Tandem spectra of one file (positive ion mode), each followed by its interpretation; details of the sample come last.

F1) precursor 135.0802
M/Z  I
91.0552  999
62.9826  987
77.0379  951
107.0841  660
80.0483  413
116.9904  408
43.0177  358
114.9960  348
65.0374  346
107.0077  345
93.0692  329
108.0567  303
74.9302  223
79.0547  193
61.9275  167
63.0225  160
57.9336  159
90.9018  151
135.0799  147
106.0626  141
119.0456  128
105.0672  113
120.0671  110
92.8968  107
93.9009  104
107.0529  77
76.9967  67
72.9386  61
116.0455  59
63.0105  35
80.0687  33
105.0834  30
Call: Best ion formula, uncertain: C9H11O+. The call may need more than this one scan.

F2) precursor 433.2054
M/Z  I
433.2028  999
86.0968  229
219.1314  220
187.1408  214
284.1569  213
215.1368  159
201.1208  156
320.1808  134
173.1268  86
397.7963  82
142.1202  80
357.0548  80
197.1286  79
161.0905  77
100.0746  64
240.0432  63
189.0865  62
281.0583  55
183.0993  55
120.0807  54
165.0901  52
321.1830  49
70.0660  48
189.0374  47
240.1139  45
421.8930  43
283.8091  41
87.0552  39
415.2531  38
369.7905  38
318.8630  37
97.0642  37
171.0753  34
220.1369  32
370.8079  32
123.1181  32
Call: Low-mass fragments fit 120.0807 C8H10N+, 97.0642 C6H9O+, 87.0552 C3H7N2O+. Commonly read as 120.0807 (phenylalanine immonium), though other structures fit.

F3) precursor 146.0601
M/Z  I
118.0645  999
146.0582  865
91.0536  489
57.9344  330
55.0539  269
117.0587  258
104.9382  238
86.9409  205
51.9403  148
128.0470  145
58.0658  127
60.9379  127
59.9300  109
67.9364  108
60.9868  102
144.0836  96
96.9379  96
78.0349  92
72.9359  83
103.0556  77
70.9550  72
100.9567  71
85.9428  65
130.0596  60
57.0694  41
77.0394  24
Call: Precursor loses CO to 118.0645. Low-mass fragments fit 118.0645 C8H8N+.

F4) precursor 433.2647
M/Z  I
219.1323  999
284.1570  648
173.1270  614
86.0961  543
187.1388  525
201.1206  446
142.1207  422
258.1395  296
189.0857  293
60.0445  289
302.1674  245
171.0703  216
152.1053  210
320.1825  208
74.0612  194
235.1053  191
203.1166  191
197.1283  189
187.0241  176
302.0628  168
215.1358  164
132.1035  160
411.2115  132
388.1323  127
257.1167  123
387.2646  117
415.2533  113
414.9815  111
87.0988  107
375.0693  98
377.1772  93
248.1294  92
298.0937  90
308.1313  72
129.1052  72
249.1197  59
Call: Precursor loses H2O to 415.2533. Low-mass fragments fit 86.0961 C5H12N+, 60.0445 C2H6NO+. Commonly read as 86.0961 (leucine or isoleucine immonium), though other structures fit.

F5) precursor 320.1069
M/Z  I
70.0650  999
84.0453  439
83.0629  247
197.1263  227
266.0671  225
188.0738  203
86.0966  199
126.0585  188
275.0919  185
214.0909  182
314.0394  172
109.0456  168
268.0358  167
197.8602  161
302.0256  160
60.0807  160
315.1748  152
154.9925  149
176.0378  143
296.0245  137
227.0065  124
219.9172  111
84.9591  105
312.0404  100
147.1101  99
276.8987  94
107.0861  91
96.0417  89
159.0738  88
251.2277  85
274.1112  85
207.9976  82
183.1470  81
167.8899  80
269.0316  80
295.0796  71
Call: Low-mass fragments fit 86.0966 C5H12N+, 70.0650 C4H8N+, 60.0807 C3H10N+. Commonly read as 86.0966 (leucine or isoleucine immonium), 70.0650 (proline immonium), though other structures fit.

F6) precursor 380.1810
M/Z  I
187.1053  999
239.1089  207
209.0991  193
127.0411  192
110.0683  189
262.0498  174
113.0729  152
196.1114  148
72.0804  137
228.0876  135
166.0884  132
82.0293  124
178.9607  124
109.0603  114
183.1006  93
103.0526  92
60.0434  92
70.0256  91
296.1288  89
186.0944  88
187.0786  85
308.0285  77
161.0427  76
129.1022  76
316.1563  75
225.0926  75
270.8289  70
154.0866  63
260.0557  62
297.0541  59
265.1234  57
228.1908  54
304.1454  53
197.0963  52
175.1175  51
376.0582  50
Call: Low-mass fragments fit 129.1022 C6H13N2O+, 72.0804 C4H10N+.

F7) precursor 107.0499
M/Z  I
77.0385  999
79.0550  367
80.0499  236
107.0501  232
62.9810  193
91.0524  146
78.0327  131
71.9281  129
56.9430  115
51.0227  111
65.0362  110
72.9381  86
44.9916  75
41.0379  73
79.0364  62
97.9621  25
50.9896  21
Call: Precursor loses CO to 79.0550, CH2O to 77.0385. Low-mass fragments fit 77.0385 C6H5+, 51.0227 C4H3+.

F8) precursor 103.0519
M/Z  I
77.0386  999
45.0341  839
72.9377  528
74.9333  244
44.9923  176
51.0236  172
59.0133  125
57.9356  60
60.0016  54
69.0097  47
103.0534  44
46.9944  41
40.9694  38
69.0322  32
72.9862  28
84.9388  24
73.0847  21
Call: Best ion formula, uncertain: C8H7+. Much of the strong signal is not assigned to this ion.

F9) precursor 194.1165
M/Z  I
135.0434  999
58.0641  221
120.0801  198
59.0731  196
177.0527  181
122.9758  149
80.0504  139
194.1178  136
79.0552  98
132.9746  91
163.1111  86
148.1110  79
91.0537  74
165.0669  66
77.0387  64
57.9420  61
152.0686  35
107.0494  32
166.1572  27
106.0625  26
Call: Precursor loses C3H9N to 135.0434. Low-mass fragments fit 163.1111 C11H15O+, 91.0537 C7H7+, 77.0387 C6H5+.

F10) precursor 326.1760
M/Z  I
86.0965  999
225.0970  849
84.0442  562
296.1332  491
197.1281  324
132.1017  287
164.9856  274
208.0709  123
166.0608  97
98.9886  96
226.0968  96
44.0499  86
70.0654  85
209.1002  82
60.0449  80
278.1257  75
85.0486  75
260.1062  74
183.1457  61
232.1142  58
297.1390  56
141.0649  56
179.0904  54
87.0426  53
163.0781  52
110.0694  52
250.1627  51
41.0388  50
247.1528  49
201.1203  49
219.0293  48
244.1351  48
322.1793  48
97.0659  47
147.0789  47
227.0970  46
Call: Low-mass fragments fit 132.1017 C6H14NO2+, 86.0965 C5H12N+, 84.0442 C4H6NO+, 70.0654 C4H8N+, 44.0499 C2H6N+. Commonly read as 86.0965 (leucine or isoleucine immonium), 84.0442 (glutamate or glutamine fragment), though other structures fit.

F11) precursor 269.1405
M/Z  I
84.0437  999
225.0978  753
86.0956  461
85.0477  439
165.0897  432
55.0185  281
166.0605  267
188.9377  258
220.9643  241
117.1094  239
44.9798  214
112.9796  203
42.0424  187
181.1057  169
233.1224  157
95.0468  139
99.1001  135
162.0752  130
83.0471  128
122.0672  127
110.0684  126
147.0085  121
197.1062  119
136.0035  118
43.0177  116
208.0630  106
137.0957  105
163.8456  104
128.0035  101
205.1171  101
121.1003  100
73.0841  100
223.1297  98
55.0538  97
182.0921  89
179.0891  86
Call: Low-mass fragments fit 137.0957 C9H13O+, 55.0538 C4H7+, 43.0177 C2H3O+.

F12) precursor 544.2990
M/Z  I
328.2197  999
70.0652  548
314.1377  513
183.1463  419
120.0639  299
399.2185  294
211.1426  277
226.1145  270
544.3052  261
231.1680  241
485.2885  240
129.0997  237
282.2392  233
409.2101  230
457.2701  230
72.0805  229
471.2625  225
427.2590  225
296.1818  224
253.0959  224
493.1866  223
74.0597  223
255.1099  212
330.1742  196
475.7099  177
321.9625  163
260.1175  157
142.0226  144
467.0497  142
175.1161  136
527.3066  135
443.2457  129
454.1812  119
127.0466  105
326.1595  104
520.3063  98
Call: Low-mass fragments fit 74.0597 C3H8NO+, 72.0805 C4H10N+, 70.0652 C4H8N+. Commonly read as 70.0652 (proline immonium), though other structures fit.

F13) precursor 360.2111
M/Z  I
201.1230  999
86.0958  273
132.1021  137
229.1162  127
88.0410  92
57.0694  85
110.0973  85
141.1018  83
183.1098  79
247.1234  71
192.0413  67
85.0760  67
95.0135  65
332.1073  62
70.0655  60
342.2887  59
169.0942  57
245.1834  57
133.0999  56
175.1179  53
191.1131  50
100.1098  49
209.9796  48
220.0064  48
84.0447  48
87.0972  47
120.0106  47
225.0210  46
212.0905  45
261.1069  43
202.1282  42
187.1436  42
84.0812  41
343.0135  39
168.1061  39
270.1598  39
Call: Low-mass fragments fit 141.1018 C7H13N2O+, 132.1021 C6H14NO2+, 86.0958 C5H12N+, 85.0760 C4H9N2+, 70.0655 C4H8N+, 57.0694 C4H9+. Commonly read as 86.0958 (leucine or isoleucine immonium), though other structures fit.

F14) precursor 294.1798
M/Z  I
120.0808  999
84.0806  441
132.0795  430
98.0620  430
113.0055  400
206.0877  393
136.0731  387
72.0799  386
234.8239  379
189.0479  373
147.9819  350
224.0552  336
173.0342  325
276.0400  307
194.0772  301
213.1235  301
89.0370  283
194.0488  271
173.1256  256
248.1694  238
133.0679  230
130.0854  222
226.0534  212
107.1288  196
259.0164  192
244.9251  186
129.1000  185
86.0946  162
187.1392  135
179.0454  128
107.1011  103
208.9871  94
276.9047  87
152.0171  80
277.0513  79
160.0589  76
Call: Low-mass fragments fit 120.0808 C8H10N+, 84.0806 C5H10N+. Commonly read as 120.0808 (phenylalanine immonium), 84.0806 (lysine or pipecolate immonium), though other structures fit.

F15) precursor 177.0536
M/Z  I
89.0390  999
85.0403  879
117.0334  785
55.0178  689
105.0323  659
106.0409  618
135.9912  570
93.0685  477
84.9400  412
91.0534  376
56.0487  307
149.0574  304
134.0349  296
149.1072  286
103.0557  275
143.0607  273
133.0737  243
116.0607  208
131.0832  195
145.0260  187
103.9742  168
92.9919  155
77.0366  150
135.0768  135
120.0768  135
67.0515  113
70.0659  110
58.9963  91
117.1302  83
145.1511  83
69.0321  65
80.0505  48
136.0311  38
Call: Precursor loses CO to 149.0574, C2H4O2 to 117.0334, C3H2O3 to 91.0534. Low-mass fragments fit 55.0178 C3H3O+.

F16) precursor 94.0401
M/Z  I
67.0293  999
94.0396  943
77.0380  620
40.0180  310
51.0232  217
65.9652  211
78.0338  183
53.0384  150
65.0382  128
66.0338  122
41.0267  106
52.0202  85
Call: Ion C4H4N3+, likely [M+H]+ of C4H3N3; structure open.

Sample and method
Organism: Homo sapiens
Instrument: 6545 Q-TOF LC/MS
Study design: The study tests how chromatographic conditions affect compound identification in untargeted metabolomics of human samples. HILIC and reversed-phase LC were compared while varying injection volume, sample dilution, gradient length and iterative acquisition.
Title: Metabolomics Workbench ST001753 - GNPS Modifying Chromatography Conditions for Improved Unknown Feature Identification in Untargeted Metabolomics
Tags: GNPS
MassIVE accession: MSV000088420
